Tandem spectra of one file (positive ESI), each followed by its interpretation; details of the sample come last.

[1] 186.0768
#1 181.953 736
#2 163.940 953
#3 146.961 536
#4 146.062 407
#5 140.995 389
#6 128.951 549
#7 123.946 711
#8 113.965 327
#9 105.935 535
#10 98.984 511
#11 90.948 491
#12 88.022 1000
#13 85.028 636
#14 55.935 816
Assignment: Reads as inorganic or metal-containing ion. It comes off at 100 s.

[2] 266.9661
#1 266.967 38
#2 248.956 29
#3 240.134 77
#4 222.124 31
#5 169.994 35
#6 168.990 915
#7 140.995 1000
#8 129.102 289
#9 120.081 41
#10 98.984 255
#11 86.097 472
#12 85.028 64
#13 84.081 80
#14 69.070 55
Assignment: Precursor loses H3PO4 to 168.990. It comes off at 101 s.

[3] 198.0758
#1 198.076 326 C9H12NO4+ precursor
#2 180.066 771 C9H10NO3+
#3 176.982 301
#4 174.986 292
#5 166.050 372 C8H8NO3+
#6 152.071 1000 C8H10NO2+
#7 146.961 204
#8 138.055 668 C7H8NO2+
#9 128.951 284
#10 125.003 308
#11 120.044 191 C7H6NO+
#12 100.076 319 C5H10NO+
#13 92.049 180 C6H6N+
#14 74.097 972
Assignment: Ion formula probably C9H12NO4+. Possibly formed in the source. It comes off at 105 s.

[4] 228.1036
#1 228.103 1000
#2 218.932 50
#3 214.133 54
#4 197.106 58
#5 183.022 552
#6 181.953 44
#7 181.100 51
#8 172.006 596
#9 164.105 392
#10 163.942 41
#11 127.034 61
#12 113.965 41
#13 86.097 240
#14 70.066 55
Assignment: Ion formula probably C9H19NNaO2S+. It comes off at 110 s.

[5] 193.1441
#1 188.925 74
#2 170.975 42
#3 136.049 27
#4 135.044 667
#5 117.091 47 C6H13O2+
#6 109.960 42
#7 107.960 63
#8 107.050 36
#9 91.054 255 C7H7+
#10 76.039 170
#11 60.053 35
#12 59.050 1000 C3H7O+
#13 58.066 207
#14 57.034 67 C3H5O+
Assignment: Ion C9H21O4+, likely [M+H]+ of C9H20O4; structure open. Class: Organooxygen compounds. It comes off at 110 s.
Chance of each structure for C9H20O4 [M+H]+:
  2-[2-(2-hydroxypropoxy)propoxy]propan-1-ol, CC(O)COC(C)COC(C)CO 0.11
  2-[2-(3-hydroxypropoxy)propoxy]propan-1-ol, CC(CO)OCC(C)OCCCO 0.04
  something else 0.85

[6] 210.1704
#1 200.921 41
#2 193.933 132
#3 193.145 42
#4 192.104 55
#5 186.968 133
#6 172.954 39
#7 151.041 48
#8 117.091 283 C6H13O2+
#9 116.003 54
#10 97.992 40
#11 84.960 48
#12 59.050 1000 C3H7O+
#13 57.034 34
#14 56.966 125
Assignment: Ion C9H24NO4+, likely [M+NH4]+ of C9H20O4; structure open. Class: Organooxygen compounds. A better scan would help confirm this. It comes off at 111 s.

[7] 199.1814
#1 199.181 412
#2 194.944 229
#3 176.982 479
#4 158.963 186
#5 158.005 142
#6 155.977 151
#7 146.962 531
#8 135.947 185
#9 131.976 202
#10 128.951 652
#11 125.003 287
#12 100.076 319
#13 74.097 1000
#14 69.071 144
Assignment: Ion C11H23N2O+, likely [M+H]+ of C11H22N2O; structure open. Some main peaks are unassigned, so the spectrum may be mixed. It comes off at 113 s.

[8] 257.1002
#1 257.099 605 C10H18NaO6+ precursor
#2 234.955 79
#3 199.100 150
#4 184.076 70
#5 129.104 25
#6 123.118 63
#7 107.086 26
#8 104.107 202
#9 90.092 25
#10 86.098 68
#11 85.028 1000 C4H5O2+
#12 84.081 28
#13 69.071 34
#14 60.081 111
Assignment: Ion C10H18NaO6+, likely [M+Na]+ of C10H18O6; structure open. Another ion of the same compound would help confirm this. It comes off at 117 s.

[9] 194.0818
#1 190.966 60
#2 188.928 65
#3 172.953 176
#4 170.973 100
#5 149.964 52
#6 136.050 80
#7 135.044 1000 C8H7O2+
#8 109.960 46
#9 107.050 51 C7H7O+
#10 92.058 77
#11 91.054 640 C7H7+ benzyl/tropylium
#12 76.040 457 C2H6NO2+
#13 59.050 43 C3H7O+
#14 58.066 346 C3H8N+
Assignment: [M+H]+ of C10H11NO3, probably Phenylacetylglycine, O=C(O)CNC(=O)Cc1ccccc1. Class: Carboxylic acids and derivatives. It comes off at 119 s.
Chance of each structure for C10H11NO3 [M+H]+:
  Phenylacetylglycine, O=C(O)CNC(=O)Cc1ccccc1 0.87
  something else 0.13

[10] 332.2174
#1 233.149 234 C10H21N2O4+
#2 225.102 61
#3 205.098 152
#4 201.124 278 C9H17N2O3+
#5 188.071 1000
#6 173.129 297 C8H17N2O2+
#7 159.092 82 C10H11N2+
#8 146.060 176 C9H8NO+
#9 132.102 84 C6H14NO2+
#10 128.107 177 C7H14NO+
#11 86.097 89 C5H12N+
#12 84.045 82 C4H6NO+
#13 74.060 153 C3H8NO+
#14 72.081 458 C4H10N+
Assignment: Ion C15H30N3O5+, likely [M+H]+ of C15H29N3O5; structure open. It comes off at 123 s.

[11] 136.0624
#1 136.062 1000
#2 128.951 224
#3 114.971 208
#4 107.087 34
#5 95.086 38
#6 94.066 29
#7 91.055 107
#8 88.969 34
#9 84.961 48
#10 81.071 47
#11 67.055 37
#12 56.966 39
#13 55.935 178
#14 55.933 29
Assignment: Ion formula probably C5H6N5+. This spectrum alone may not be enough to confirm it. It comes off at 131 s.

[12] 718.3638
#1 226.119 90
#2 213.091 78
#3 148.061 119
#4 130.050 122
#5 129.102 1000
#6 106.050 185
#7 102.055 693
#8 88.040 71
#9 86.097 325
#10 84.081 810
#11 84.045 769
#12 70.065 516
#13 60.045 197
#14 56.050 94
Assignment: Low-mass fragments fit 130.050 C5H8NO3+, 106.050 C3H8NO3+, 102.055 C4H8NO2+, 88.040 C3H6NO2+, 86.097 C5H12N+, 84.081 C5H10N+, 84.045 C4H6NO+, 70.065 C4H8N+, 60.045 C2H6NO+, 56.050 C3H6N+. It comes off at 137 s.

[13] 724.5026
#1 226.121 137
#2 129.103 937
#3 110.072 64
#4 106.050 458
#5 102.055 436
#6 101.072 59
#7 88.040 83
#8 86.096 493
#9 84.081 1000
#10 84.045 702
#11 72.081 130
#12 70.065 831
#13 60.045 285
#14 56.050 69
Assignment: Low-mass fragments fit 106.050 C3H8NO3+, 102.055 C4H8NO2+, 101.072 C4H9N2O+, 88.040 C3H6NO2+, 86.096 C5H12N+, 84.081 C5H10N+, 84.045 C4H6NO+, 72.081 C4H10N+, 70.065 C4H8N+, 60.045 C2H6NO+, 56.050 C3H6N+. It comes off at 141 s.

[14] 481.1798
#1 406.145 40 C16H28N3O5S2+
#2 353.138 41
#3 352.136 235 C13H26N3O4S2+
#4 231.043 215
#5 177.033 41
#6 176.111 90 C8H18NOS+
#7 175.098 91
#8 174.095 1000 C8H16NOS+
#9 142.123 205 C8H16NO+
#10 129.102 39
#11 124.025 62
#12 86.096 48 C5H12N+
#13 72.082 36
#14 70.065 39
Assignment: Ion C18H33N4O7S2+, likely [M+H]+ of C18H32N4O7S2; structure open. Class: Carboxylic acids and derivatives. It comes off at 143 s.

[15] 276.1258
#1 276.126 1000 C12H22NO4S+ precursor
#2 259.103 99
#3 258.115 205 C12H20NO3S+
#4 230.121 247 C11H20NO2S+
#5 212.110 311 C11H18NOS+
#6 195.084 118 C11H15OS+
#7 172.133 126 C9H18NO2+
#8 154.123 203 C9H16NO+
#9 132.012 260 C4H6NO2S+
#10 109.101 134 C8H13+
#11 97.011 176 C5H5S+
#12 93.070 121 C7H9+
#13 86.990 87 C3H3OS+
#14 86.006 106 C3H4NS+
Assignment: Tentatively 2-(7-carboxyheptyl)-1,3-thiazolidine-4-carboxylic acid, O=C(O)CCCCCCCC1NC(C(=O)O)CS1 (C12H21NO4S, [M+H]+). Class: Carboxylic acids and derivatives. It comes off at 144 s.
Chance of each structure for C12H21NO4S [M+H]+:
  2-(7-carboxyheptyl)-1,3-thiazolidine-4-carboxylic acid, O=C(O)CCCCCCCC1NC(C(=O)O)CS1 0.68
  something else 0.32

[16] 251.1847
#1 193.086 26
#2 117.091 163 C6H13O2+
#3 73.066 50 C4H9O+
#4 60.053 34
#5 59.050 1000 C3H7O+
#6 57.034 66 C3H5O+
Assignment: Tentatively Tetrapropylene glycol, CC(O)COC(C)COC(C)COC(C)CO (C12H26O5, [M+H]+). Class: Organooxygen compounds. It comes off at 146 s.
Chance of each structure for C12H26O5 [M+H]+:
  Tetrapropylene glycol, CC(O)COC(C)COC(C)COC(C)CO 0.52
  CC(O)COCC(C)OC(C)COCC(C)O 0.07
  1-[2-[2-(2-hydroxypropoxy)propoxy]propoxy]propan-2-ol, CC(O)COCC(C)OCC(C)OCC(C)O 0.06
  3-[3-[3-(3-hydroxypropoxy)propoxy]propoxy]propan-1-ol, OCCCOCCCOCCCOCCCO 0.04
  something else 0.31

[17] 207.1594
#1 203.941 67
#2 188.073 54
#3 184.970 172
#4 174.988 26
#5 163.089 100
#6 160.077 45
#7 149.060 159
#8 146.061 45
#9 130.067 29
#10 118.066 36
#11 84.961 100
#12 74.069 60
#13 73.065 1000 C4H9O+
#14 59.050 71 C3H7O+
Assignment: Ion formula probably C10H23O4+. This spectrum alone may not be enough to confirm it. It comes off at 148 s.
Chance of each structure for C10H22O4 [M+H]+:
  3-[3-(3-methoxypropoxy)propoxy]propan-1-ol, COCCCOCCCOCCCO 0.13
  COCC(C)OCC(C)OCC(C)O 0.08
  something else 0.79

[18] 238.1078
#1 193.108 37
#2 192.102 291 C11H14NO2+
#3 166.086 80 C9H12NO2+
#4 121.084 116
#5 120.081 1000 C8H10N+
Assignment: Tentatively N-lactoyl-phenylalanine, CC(O)C(=O)NC(Cc1ccccc1)C(=O)O (C12H15NO4, [M+H]+). Class: Carboxylic acids and derivatives. It comes off at 150 s.
Chance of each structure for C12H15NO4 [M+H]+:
  N-lactoyl-phenylalanine, CC(O)C(=O)NC(Cc1ccccc1)C(=O)O 0.60
  3-hydroxypropionyl phenylalanine, O=C(CCO)NC(Cc1ccccc1)C(=O)O 0.07
  something else 0.33

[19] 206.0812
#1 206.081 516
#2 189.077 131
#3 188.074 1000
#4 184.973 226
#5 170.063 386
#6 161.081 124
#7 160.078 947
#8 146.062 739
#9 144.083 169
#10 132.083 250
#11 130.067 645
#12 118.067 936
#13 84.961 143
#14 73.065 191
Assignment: Composition C11H12NO3+; not identified further. A better scan would help confirm this. Some main peaks are unassigned, so the spectrum may be mixed. It comes off at 152 s.

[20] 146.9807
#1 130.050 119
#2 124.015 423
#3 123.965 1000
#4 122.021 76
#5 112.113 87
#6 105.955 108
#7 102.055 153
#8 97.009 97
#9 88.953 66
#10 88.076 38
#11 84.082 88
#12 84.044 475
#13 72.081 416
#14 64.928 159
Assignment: No annotation. It comes off at 152 s.

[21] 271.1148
#1 271.115 1000 C11H20NaO6+ precursor
#2 213.113 36 C11H17O4+
#3 192.914 24
#4 183.087 11 C6H15O6+
#5 151.114 25
#6 133.103 96
#7 125.043 10
#8 122.028 11
#9 109.103 23
#10 107.087 23 C8H11+
#11 93.070 141 C7H9+
#12 85.028 205 C4H5O2+
#13 83.086 21 C6H11+
#14 60.082 23
Assignment: Ion C11H20NaO6+, likely [M+Na]+ of C11H20O6; structure open. Another ion of the same compound would help confirm this. It comes off at 153 s.

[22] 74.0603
#1 74.060 1000 C3H8NO+ precursor
#2 72.029 22
#3 71.029 156
#4 68.527 113
#5 64.955 17
#6 60.521 24
#7 60.022 15
#8 59.522 98
#9 58.999 15
#10 58.030 11
#11 57.034 200 C3H5O+
#12 56.966 56
#13 56.957 11
#14 56.050 419 C3H6N+
Assignment: Ion C3H8NO+, likely [M+H]+ of C3H7NO; structure open. It comes off at 154 s.
Chance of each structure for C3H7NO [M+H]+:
  Aminoacetone, CC(=O)CN 0.25
  Propanamide, CCC(N)=O 0.04
  3-Aminopropanal, NCCC=O 0.03
  something else 0.68

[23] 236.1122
#1 213.923 328
#2 203.940 47
#3 201.926 116
#4 196.063 55
#5 183.913 44
#6 179.109 52
#7 177.056 85
#8 172.955 52
#9 160.070 114
#10 159.065 1000 C7H11O4+
#11 120.082 63
#12 57.071 54 C4H9+
#13 57.034 94 C3H5O+
#14 55.935 60
Assignment: [M+NH4]+ of C9H14O6, probably triacetin, CC(=O)OCC(COC(C)=O)OC(C)=O. It comes off at 154 s.
Chance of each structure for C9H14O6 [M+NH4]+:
  triacetin, CC(=O)OCC(COC(C)=O)OC(C)=O 0.73
  1,1-diacetyloxypropan-2-yl acetate, CC(=O)OC(C)C(OC(C)=O)OC(C)=O 0.09
  2,2-diacetyloxypropyl acetate, CC(=O)OCC(C)(OC(C)=O)OC(C)=O 0.04
  something else 0.14

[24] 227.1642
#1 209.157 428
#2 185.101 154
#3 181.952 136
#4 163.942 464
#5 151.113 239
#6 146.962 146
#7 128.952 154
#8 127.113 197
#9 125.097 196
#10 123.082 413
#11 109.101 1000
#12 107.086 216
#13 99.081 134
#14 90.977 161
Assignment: Ion formula probably C13H23O3+. This spectrum alone may not be enough to confirm it. It comes off at 156 s.

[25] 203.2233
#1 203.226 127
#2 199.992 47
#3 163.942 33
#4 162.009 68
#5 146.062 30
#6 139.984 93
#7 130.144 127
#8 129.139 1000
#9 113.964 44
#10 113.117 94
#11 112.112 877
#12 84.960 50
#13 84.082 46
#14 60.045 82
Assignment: [M+H]+ of C10H26N4: Spermine, NCCCNCCCCNCCCN. It comes off at 158 s.

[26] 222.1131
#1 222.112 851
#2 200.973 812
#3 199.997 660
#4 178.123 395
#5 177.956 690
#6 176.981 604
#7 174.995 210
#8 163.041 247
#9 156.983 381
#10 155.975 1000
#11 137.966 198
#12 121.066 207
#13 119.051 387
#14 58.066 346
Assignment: Ion formula probably C12H16NO3+. This spectrum alone may not be enough to confirm it. Some main peaks are unassigned, so the spectrum may be mixed. It comes off at 158 s.

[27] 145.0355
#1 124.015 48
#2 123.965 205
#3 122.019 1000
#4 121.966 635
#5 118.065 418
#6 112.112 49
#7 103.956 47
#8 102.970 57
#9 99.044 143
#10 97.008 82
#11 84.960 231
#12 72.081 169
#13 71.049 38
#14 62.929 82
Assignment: Not annotated. It comes off at 159 s.

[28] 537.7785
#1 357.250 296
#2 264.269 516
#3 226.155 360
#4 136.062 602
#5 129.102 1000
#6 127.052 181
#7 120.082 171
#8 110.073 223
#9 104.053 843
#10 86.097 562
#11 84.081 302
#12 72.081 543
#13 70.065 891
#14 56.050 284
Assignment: Low-mass fragments fit 86.097 C5H12N+, 84.081 C5H10N+, 72.081 C4H10N+, 70.065 C4H8N+, 56.050 C3H6N+. It comes off at 160 s.

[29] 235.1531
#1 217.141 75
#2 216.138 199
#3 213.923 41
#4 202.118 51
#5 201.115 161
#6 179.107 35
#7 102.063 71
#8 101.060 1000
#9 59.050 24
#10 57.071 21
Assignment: Composition C14H20NO2+; not identified further. The selected precursor is its M+1 isotope peak. It comes off at 160 s.

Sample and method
Organism or sample type: Mus musculus
MS platform: Q-Exactive
Preparation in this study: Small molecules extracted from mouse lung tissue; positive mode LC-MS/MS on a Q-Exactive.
Material: lung tissue
Medium: high-fat diet
Method: positive mode LC-MS/MS, Q-Exactive
Genotype: LDLR knockout
Dataset: Mouse Lung Tissue Extract
Tags: Mouse, Lung
